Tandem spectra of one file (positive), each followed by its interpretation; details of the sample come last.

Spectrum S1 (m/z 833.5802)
184.0736 100
647.5142 20
184.0437 17
186.0776 14
125.1304 8
415.0343 7
161.0988 6
260.2370 6 C18H30N+
167.0931 6
155.0119 5
207.9997 5 C5H7NO6P+
195.1310 5
223.2073 5
285.0099 5
355.0841 5
562.2984 5
752.4938 5
123.1157 5 C9H15+
239.0878 5
414.2165 5
ID: Ion formula probably C47H82N2O8P+. tR 639 s.

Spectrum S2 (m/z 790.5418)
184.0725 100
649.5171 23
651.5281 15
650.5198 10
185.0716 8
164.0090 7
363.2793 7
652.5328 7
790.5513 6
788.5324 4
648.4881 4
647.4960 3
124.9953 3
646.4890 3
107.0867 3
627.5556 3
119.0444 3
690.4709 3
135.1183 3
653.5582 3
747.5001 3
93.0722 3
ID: Ion formula probably C45H77NO8P+. This scan alone may not settle the call. Estimated probability 0.75. tR 788 s.

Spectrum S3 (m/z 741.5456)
373.1989 100 C22H29O5+
374.2067 24 C22H30O5+•
741.5481 21 C49H73O5+ precursor
107.0877 6
457.0229 6
355.1911 5 C22H27O4+
559.4280 5
ID: Ion formula probably C49H73O5+. Estimated probability 0.56. tR 753 s.
Structure candidates for C49H72O5 [M+H]+, most likely first: CC(C)CCCC(C)C1CCC2C3CC=C4CC(OC(=O)c5ccc6cc(OCCCCCCOCC7(C)COC7)ccc6c5)CCC4(C)C3CCC12C: 40% | not listed: 60%

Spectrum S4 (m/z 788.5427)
184.0738 100
185.0764 15
197.0119 7
164.0094 7 C4H7NO4P+
731.5399 6
135.1240 5
182.9716 5
731.5909 5
164.9194 5
541.2939 4
650.5372 4 C39H72NO6+ (loss of C3H7O4P)
ID: C42H79NO10P+; most likely C42H78NO10P as [M+H]+. No structure assigned. Class: Glycerophospholipids. Estimated probability 0.70. tR 678 s.

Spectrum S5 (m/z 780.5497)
184.0728 100
146.9807 24 C2H5NaO4P+
597.4896 12 C39H65O4+ (loss of C3H15NNaO4P)
721.4830 8
780.5499 6 C42H80NNaO8P+ precursor
575.5018 4
185.0745 4
722.4788 3
576.5065 3
387.2839 2
598.4956 2
599.4883 2
ID: Ion formula probably C42H80NNaO8P+. Class: Glycerophospholipids. Estimated probability 0.62. tR 793 s.

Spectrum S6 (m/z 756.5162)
184.0747 100
94.0654 65 C6H8N+
715.5342 13
391.2069 10
146.9803 10
607.3801 9
97.0749 7
184.0318 7
390.1960 6
495.2693 5 C23H44O9P+
361.2762 5
96.0574 5
716.5306 5
389.1770 5
95.0653 5
185.0777 5
233.1715 5
369.3640 5
179.1756 4
135.1198 4
663.4567 4 C35H68O9P+ (loss of C6H7N)
71.8962 4
ID: Probably PS O-35:4, C41H74NO9P, as [M+H]+. Estimated probability 0.74. tR 709 s.

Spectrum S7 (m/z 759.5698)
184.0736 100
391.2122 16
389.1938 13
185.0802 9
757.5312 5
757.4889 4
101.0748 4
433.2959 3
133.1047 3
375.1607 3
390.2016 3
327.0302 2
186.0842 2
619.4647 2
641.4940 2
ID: Probably PC 34:2, C42H80NO8P, as [M+H]+. What was isolated is the M+1 isotope of that ion. Estimated probability 0.87. tR 722 s.

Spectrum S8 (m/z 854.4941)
207.9993 100
184.0730 27
671.4938 22
283.0183 17 C6H13NaO9P+
669.4994 14
854.4848 11 C46H74NNaO10P+ precursor
209.0040 9
673.5228 8
672.5020 7
670.4799 7
361.2741 7 C23H37O3+
769.4739 6
647.4946 6
110.0217 5 C3H5NNaO2+
768.4146 5 C41H64NNaO9P+ (loss of C5H10O)
795.4800 5
767.4460 5
796.5391 5
199.1451 4
203.1749 3
129.0479 3
649.5031 3
ID: Ion formula probably C46H74NNaO10P+. Class: Glycerophospholipids. Estimated probability 0.56. tR 791 s.

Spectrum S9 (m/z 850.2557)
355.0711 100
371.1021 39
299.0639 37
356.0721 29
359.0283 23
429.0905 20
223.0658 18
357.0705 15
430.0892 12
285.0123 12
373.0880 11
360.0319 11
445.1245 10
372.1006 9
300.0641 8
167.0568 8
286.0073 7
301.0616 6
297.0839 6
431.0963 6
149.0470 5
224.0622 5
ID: Likely siloxane background ion. Estimated probability 0.95. tR 644 s.

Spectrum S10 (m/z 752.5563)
184.0727 100
361.2753 23 C23H37O3+
146.9808 20
709.3781 16
369.3510 16 C27H45+
367.3348 11 C27H43+
383.3339 11
571.4753 10
392.2954 10 C27H38NO+
711.3889 9
370.3621 9
710.3834 8
611.5498 8 C38H76O3P+ (loss of C5H3NO4)
164.9227 7
362.2777 7
147.1189 7
307.2997 6 C21H39O+
711.3494 5
749.5431 5
109.0991 5
135.1173 5 C10H15+
712.3909 4
ID: C43H79NO7P+; most likely C43H78NO7P as [M+H]+. No structure assigned. Class: Glycerophospholipids. Estimated probability 0.76. tR 663 s.

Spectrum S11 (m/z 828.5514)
184.0734 100
647.5034 24
207.9979 22
828.5459 15 C48H79NO8P+ precursor
769.4752 13 C45H70O8P+ (loss of C3H9N)
146.9815 11
645.4792 11
203.1776 7 C15H23+
770.4741 6 C44H69NO8P+ (loss of C4H10)
107.0844 6 C8H11+
646.4878 6
361.2672 5
771.5009 4 C45H72O8P+ (loss of C3H7N)
185.0803 4
374.2752 3
823.5388 3
222.1663 3
120.9598 3
772.4889 3
361.2398 3
337.2712 2
149.1415 2
ID: C48H79NO8P+; most likely C48H78NO8P as [M+H]+. No structure assigned. Class: Glycerophospholipids. Estimated probability 0.84. tR 793 s.

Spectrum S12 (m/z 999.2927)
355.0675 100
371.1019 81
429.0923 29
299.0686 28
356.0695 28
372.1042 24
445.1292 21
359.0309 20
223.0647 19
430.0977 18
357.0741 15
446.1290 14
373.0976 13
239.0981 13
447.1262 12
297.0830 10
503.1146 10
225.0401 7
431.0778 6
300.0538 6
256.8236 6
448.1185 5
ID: Likely siloxane background ion. Estimated probability 0.95. tR 735 s.

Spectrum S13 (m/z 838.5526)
184.0744 100
185.0784 10
651.5347 10
838.5573 7 C46H81NO10P+ precursor
207.9919 7
576.5136 7
575.5111 7
131.0834 6
836.6010 6
652.5278 6
655.4719 5
779.4814 5 C43H72O10P+ (loss of C3H9N)
653.4691 5
243.0099 5
653.5327 4 C39H73O7+ (loss of C7H8NO3P)
339.2897 4 C21H39O3+
654.4634 4
780.3168 4
651.4529 4
777.5005 4 C44H74O9P+ (loss of C2H7NO)
108.0577 4
367.2576 4
ID: Tentatively the lipid PC 38:6;O2 (C46H80NO10P, [M+H]+). This scan alone may not settle the call. Estimated probability 0.70. tR 796 s.

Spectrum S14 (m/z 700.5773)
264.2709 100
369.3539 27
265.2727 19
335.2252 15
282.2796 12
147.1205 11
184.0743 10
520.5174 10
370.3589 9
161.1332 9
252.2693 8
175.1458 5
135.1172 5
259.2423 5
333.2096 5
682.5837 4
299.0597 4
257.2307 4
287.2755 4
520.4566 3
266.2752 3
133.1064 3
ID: By mass alone: 161.1332 C12H17+, 135.1172 C10H15+. tR 636 s.

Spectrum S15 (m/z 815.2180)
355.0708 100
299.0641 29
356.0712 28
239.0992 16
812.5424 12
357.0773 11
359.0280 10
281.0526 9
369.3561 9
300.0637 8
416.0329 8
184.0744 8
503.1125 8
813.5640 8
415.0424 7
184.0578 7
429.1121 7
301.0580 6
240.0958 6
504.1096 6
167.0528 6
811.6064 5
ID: Likely siloxane background ion. Estimated probability 0.95. tR 646 s.

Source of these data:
Organism: Mus musculus
Mass spectrometer: maXis
Extract: methanol-water (7:3)
Treatment: gavage of Glycocholic acid
Background: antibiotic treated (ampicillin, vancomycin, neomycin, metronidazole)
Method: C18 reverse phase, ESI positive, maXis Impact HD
Health: healthy
Material: blood
Study: Antibiotic Mice All Tissue
